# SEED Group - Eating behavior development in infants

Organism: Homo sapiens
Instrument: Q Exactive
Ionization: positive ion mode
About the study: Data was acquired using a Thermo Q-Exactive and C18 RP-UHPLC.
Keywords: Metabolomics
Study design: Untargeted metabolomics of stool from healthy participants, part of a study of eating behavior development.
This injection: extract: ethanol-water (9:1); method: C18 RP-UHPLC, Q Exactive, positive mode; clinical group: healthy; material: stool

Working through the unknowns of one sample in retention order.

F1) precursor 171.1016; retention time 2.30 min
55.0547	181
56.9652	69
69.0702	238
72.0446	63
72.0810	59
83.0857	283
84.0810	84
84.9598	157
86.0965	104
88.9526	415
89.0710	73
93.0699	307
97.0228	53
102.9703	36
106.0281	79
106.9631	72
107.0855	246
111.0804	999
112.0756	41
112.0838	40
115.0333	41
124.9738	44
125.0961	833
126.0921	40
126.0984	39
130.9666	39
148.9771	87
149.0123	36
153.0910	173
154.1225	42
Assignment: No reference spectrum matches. No confident formula. Losses from the precursor: H2O to 153.0910, CH2O2 to 125.0961, C2H4O2 to 111.0804, CH2O2 + H2O to 107.0855. Fragments with one fitting formula: 125.0961 C8H13O+, 111.0804 C7H11O+, 107.0855 C8H11+, 93.0699 C7H9+, 83.0857 C6H11+, 69.0702 C5H9+, 55.0547 C4H7+.

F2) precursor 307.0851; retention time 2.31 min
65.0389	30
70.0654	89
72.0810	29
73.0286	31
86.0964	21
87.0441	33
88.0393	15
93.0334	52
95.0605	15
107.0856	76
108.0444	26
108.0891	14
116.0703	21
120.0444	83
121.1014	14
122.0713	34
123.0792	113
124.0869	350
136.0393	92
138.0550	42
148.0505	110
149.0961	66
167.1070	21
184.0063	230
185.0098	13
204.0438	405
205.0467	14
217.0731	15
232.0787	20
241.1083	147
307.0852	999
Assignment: Likely Cc1cc(C)nc(NS(=O)(=O)c2ccc(NC=O)cc2)n1 (C13H14N4O3S, [M+H]+). Class: Benzene and substituted derivatives.
Peak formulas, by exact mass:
  m/z 307.0852 precursor
  m/z 241.1083 C13H13N4O+ (loss of H2O2S)
  m/z 204.0438 C6H10N3O3S+
  m/z 184.0063 C7H6NO3S+
  m/z 149.0961 C10H13O+
  m/z 148.0505 C7H6N3O+
  m/z 138.0550 C7H8NO2+
  m/z 136.0393 C7H6NO2+
  m/z 124.0869 C6H10N3+
  m/z 123.0792 C6H9N3+•
  m/z 122.0713 C6H8N3+
  m/z 120.0444 C7H6NO+
  m/z 116.0703 C5H10NO2+
  m/z 108.0444 C6H6NO+
  m/z 107.0856 C8H11+
  m/z 93.0334 C6H5O+
  m/z 87.0441 C4H7O2+
  m/z 73.0286 C3H5O2+
  m/z 72.0810 C4H10N+
  m/z 70.0654 C4H8N+
  m/z 65.0389 C5H5+
Structure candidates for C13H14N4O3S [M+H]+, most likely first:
  Cc1cc(C)nc(NS(=O)(=O)c2ccc(NC=O)cc2)n1 (0.71)
  something else (0.29)

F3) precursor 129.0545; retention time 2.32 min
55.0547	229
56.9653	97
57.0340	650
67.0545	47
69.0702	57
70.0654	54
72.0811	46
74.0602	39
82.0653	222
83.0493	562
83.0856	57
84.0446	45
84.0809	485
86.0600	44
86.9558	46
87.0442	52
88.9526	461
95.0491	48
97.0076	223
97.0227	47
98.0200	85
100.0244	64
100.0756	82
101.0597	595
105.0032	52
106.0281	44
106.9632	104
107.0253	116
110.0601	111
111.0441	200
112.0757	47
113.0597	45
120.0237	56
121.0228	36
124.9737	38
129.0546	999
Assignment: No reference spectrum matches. No confident formula. Losses from the precursor: H2O to 111.0441, CO to 101.0597, CH2O2 to 83.0493, C2H2O3 to 55.0547. Fragments with one fitting formula: 113.0597 C6H9O2+, 111.0441 C6H7O2+, 101.0597 C5H9O2+, 95.0491 C6H7O+, 87.0442 C4H7O2+, 84.0446 C4H6NO+, 83.0493 C5H7O+, 69.0702 C5H9+, 67.0545 C5H7+, 57.0340 C3H5O+, 55.0547 C4H7+.

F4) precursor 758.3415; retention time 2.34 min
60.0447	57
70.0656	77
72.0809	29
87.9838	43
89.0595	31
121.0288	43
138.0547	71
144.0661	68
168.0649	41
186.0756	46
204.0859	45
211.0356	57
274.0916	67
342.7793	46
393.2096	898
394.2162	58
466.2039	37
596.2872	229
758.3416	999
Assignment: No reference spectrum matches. No confident formula. Losses from the precursor: C6H10O5 to 596.2872. Fragments with one fitting formula: 144.0661 C6H10NO3+, 138.0547 C7H8NO2+, 70.0656 C4H8N+, 60.0447 C2H6NO+.

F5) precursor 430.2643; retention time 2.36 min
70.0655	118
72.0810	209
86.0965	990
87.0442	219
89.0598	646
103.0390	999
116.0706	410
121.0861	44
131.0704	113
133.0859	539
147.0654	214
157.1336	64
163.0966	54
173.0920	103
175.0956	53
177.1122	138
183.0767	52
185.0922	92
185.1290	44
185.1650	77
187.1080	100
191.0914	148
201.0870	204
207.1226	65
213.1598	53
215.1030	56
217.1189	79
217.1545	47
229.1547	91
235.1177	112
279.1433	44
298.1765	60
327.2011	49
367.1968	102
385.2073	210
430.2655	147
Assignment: Ion formula probably C18H40NO10+. A better scan would help confirm this.
Peak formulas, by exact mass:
  m/z 430.2655 precursor
  m/z 385.2073 C16H33O10+ (loss of C2H7N)
  m/z 367.1968 C16H31O9+ (loss of C2H9NO)
  m/z 327.2011 C14H31O8+
  m/z 235.1177 C10H19O6+
  m/z 207.1226 C9H19O5+
  m/z 191.0914 C8H15O5+
  m/z 177.1122 C8H17O4+
  m/z 175.0956 C8H15O4+
  m/z 163.0966 C7H15O4+
  m/z 147.0654 C6H11O4+
  m/z 131.0704 C6H11O3+
  m/z 121.0861 C5H13O3+
  m/z 103.0390 C4H7O3+
  m/z 89.0598 C4H9O2+
  m/z 87.0442 C4H7O2+

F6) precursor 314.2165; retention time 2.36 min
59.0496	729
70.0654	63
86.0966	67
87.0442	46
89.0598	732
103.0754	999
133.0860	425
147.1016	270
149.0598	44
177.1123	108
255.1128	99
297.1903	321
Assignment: Likely hexaethylene glycol monomethyl ether, COCCOCCOCCOCCOCCOCCO (C13H28O7, [M+NH4]+). Class: Organooxygen compounds.
Peak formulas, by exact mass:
  m/z 297.1903 C13H29O7+ (loss of NH3)
  m/z 149.0598 C9H9O2+
  m/z 147.1016 C7H15O3+
  m/z 103.0754 C5H11O2+
  m/z 89.0598 C4H9O2+
  m/z 87.0442 C4H7O2+
  m/z 59.0496 C3H7O+
Structure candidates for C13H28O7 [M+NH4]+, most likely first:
  hexaethylene glycol monomethyl ether, COCCOCCOCCOCCOCCOCCO (0.78)
  something else (0.22)

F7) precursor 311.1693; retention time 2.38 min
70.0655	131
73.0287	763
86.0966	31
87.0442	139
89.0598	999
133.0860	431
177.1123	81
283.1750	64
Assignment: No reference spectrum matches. No confident formula. Fragments with one fitting formula: 89.0598 C4H9O2+, 87.0442 C4H7O2+, 73.0287 C3H5O2+, 70.0655 C4H8N+.

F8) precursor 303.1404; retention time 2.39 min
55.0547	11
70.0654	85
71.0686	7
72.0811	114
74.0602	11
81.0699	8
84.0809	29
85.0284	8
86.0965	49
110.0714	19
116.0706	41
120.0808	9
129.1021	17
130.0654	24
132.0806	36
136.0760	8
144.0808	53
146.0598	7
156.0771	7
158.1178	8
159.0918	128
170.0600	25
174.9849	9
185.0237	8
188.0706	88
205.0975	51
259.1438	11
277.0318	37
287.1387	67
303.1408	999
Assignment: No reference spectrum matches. No confident formula. Fragments with one fitting formula: 156.0771 C6H10N3O2+, 110.0714 C5H8N3+, 86.0965 C5H12N+, 85.0284 C4H5O2+, 84.0809 C5H10N+, 81.0699 C6H9+, 74.0602 C3H8NO+, 72.0811 C4H10N+, 70.0654 C4H8N+, 55.0547 C4H7+.

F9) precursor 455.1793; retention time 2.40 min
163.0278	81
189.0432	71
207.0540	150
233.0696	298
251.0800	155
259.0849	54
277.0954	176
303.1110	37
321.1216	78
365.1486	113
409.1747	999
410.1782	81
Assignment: Likely metal adduct ion.

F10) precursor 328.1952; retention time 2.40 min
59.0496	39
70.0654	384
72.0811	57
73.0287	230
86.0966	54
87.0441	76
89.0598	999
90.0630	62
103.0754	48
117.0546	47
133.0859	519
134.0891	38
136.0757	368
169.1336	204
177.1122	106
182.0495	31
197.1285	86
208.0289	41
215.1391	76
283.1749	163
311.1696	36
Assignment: Ion formula probably C13H30NO8+. A better scan would help confirm this.
Peak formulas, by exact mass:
  m/z 283.1749 C12H27O7+ (loss of CH3NO)
  m/z 177.1122 C8H17O4+
  m/z 117.0546 C5H9O3+
  m/z 103.0754 C5H11O2+
  m/z 89.0598 C4H9O2+
  m/z 87.0441 C4H7O2+
  m/z 73.0287 C3H5O2+

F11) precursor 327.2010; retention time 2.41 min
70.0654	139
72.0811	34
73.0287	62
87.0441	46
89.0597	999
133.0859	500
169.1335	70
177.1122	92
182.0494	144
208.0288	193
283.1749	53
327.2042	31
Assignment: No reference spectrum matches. No confident formula. Fragments with one fitting formula: 169.1335 C9H17N2O+, 89.0597 C4H9O2+, 73.0287 C3H5O2+, 70.0654 C4H8N+.

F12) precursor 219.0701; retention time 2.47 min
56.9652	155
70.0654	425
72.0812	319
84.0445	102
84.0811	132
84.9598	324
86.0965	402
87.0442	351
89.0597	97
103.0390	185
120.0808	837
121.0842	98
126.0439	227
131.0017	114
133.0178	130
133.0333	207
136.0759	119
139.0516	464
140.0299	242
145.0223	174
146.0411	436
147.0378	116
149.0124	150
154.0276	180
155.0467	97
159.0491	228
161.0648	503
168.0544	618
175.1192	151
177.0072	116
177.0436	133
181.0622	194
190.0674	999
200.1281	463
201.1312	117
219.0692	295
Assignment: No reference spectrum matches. No confident formula. Losses from the precursor: C2H4O2 to 159.0491. Fragments with one fitting formula: 103.0390 C4H7O3+, 89.0597 C4H9O2+, 87.0442 C4H7O2+.

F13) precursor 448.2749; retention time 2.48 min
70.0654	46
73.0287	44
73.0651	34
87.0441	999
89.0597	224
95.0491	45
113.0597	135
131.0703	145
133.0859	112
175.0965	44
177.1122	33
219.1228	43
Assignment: Ion formula probably C18H42NO11+.
Peak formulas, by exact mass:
  m/z 219.1228 C10H19O5+
  m/z 175.0965 C8H15O4+
  m/z 131.0703 C6H11O3+
  m/z 113.0597 C6H9O2+
  m/z 95.0491 C6H7O+
  m/z 89.0597 C4H9O2+
  m/z 87.0441 C4H7O2+
  m/z 73.0287 C3H5O2+

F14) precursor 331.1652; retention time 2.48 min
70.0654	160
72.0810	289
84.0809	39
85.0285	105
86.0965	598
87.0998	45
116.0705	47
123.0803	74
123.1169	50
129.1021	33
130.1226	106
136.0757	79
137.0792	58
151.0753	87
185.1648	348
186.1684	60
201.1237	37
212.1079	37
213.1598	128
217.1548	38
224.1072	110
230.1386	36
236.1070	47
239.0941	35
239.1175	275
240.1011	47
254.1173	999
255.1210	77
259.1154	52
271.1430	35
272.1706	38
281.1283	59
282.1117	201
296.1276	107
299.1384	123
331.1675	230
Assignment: The ion is C18H23N2O4+. A better scan would help confirm this.
Peak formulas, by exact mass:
  m/z 331.1675 precursor
  m/z 299.1384 C17H19N2O3+ (loss of CH4O)
  m/z 296.1276 C18H18NO3+ (loss of H2O + NH3)
  m/z 282.1117 C17H16NO3+ (loss of CH7NO)
  m/z 281.1283 C17H17N2O2+ (loss of CH6O2)
  m/z 254.1173 C16H16NO2+ (loss of C2H7NO2)
  m/z 240.1011 C15H14NO2+ (loss of C3H9NO2)
  m/z 239.1175 C15H15N2O+ (loss of C3H8O3)
  m/z 236.1070 C16H14NO+ (loss of C2H9NO3)
  m/z 224.1072 C15H14NO+
  m/z 151.0753 C9H11O2+
  m/z 136.0757 C8H10NO+
  m/z 130.1226 C7H16NO+
  m/z 123.1169 C9H15+
  m/z 123.0803 C8H11O+
  m/z 116.0705 C5H10NO2+
  m/z 86.0965 C5H12N+
  m/z 85.0285 C4H5O2+
  m/z 72.0810 C4H10N+
  m/z 70.0654 C4H8N+

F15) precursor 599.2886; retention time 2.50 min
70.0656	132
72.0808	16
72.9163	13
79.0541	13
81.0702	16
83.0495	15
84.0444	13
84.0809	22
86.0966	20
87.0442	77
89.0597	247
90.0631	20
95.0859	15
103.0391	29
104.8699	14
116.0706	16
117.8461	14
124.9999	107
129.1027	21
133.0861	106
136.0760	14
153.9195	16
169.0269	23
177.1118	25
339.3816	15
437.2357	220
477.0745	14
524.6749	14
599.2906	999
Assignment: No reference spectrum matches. No confident formula. Losses from the precursor: C6H10O5 to 437.2357. Fragments with one fitting formula: 136.0760 C8H10NO+, 129.1027 C6H13N2O+, 116.0706 C5H10NO2+, 103.0391 C4H7O3+, 95.0859 C7H11+, 89.0597 C4H9O2+, 87.0442 C4H7O2+, 86.0966 C5H12N+, 84.0809 C5H10N+, 84.0444 C4H6NO+, 83.0495 C5H7O+, 81.0702 C6H9+, 79.0541 C6H7+, 72.0808 C4H10N+, 70.0656 C4H8N+.

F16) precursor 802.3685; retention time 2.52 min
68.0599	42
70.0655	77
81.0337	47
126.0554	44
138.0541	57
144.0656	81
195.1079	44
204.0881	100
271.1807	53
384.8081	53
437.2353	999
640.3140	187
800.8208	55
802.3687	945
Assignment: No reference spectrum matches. No confident formula. Losses from the precursor: C6H10O5 to 640.3140. Fragments with one fitting formula: 144.0656 C6H10NO3+, 70.0655 C4H8N+.
